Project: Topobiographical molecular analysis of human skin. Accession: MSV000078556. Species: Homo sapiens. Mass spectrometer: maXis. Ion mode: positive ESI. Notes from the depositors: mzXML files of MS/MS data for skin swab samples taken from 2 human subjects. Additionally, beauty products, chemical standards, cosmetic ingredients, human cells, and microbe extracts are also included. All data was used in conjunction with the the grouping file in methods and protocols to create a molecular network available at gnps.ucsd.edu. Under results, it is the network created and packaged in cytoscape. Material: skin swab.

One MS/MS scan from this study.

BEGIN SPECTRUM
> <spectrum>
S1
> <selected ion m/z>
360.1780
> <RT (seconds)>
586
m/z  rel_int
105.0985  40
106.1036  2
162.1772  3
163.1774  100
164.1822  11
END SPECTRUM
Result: Tentative composition C20H26NO5+. A better scan would help confirm this. Some main peaks are unassigned, so the spectrum may be mixed.
